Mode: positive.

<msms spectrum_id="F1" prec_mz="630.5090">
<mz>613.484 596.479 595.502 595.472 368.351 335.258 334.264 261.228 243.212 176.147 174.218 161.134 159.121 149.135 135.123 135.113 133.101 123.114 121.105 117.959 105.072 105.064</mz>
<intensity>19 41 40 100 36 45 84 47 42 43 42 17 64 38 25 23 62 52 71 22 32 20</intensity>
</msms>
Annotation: Ion formula probably C39H68NO5+. Estimated probability 0.75. Retention 4.6 min. CE 20.
Peak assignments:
613.484 C39H65O5+ (loss of NH3)
595.472 C39H63O4+ (loss of H2O + NH3)
368.351 C23H46NO2+
335.258 C21H35O3+
243.212 C18H27+
161.134 C12H17+
133.101 C10H13+

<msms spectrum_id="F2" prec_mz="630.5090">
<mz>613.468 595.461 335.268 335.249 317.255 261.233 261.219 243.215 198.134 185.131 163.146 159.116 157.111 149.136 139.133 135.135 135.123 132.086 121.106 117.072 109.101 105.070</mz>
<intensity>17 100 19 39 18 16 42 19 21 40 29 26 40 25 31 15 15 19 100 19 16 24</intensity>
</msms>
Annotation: Ion formula probably C39H68NO5+. This scan alone may not settle the call. Retention 4.6 min. CE 20.

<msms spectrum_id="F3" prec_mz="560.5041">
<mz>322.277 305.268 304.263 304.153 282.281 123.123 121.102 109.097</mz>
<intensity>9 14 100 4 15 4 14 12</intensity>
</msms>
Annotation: A weak lead: Cer 36:4;O2, C36H65NO3, [M+H]+. This scan alone may not settle the call. Estimated probability 0.69. Retention 4.6 min. CE 20.
Peak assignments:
322.277 C20H36NO2+
304.263 C20H34NO+
282.281 C18H36NO+
121.102 C9H13+

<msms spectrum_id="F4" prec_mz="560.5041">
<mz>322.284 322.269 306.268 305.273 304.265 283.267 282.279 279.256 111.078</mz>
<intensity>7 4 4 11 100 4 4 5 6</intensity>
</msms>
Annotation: A weak lead: Cer 36:4;O2, C36H65NO3, [M+H]+. This scan alone may not settle the call. Estimated probability 0.69. Retention 4.7 min. CE 20.
Peak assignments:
304.265 C20H34NO+
282.279 C18H36NO+

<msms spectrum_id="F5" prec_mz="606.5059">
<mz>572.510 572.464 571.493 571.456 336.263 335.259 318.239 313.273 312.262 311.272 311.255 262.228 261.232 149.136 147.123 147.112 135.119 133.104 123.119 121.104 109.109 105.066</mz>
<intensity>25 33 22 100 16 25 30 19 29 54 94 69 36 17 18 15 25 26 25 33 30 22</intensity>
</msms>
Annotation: The ion is C37H68NO5+. Retention 4.7 min. CE 20.

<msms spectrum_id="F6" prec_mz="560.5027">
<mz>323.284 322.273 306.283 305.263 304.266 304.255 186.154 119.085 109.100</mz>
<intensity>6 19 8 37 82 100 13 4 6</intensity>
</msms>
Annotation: Ion formula probably C36H66NO3+. This scan alone may not settle the call. Much of the strong signal is not assigned to this ion. Retention 4.7 min. CE 20.

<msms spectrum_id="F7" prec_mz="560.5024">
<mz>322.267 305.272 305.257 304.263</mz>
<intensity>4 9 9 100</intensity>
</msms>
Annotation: A weak lead: Cer 36:4;O2, C36H65NO3, [M+H]+. This scan alone may not settle the call. Estimated probability 0.69. Retention 4.7 min. CE 20.
Peak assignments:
304.263 C20H34NO+

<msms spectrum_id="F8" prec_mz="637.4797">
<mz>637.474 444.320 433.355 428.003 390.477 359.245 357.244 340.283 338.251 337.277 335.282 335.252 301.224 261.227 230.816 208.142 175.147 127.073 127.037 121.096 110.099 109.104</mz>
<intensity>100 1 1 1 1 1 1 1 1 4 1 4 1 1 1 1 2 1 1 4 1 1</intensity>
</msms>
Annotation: The ion is C39H66NaO5+. Another ion of the same compound would help confirm this. Retention 4.7 min. CE 20.

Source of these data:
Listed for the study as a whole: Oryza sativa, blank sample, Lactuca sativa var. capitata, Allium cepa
Mass spectrometer: Waters Xevo G2 Q-Tof
Sample: organism: Cucurbita pepo var. melopepo; tissue: fruit storage parenchyma(fruit flesh)
Study: Food lipidomics for 155 agricultural plant products
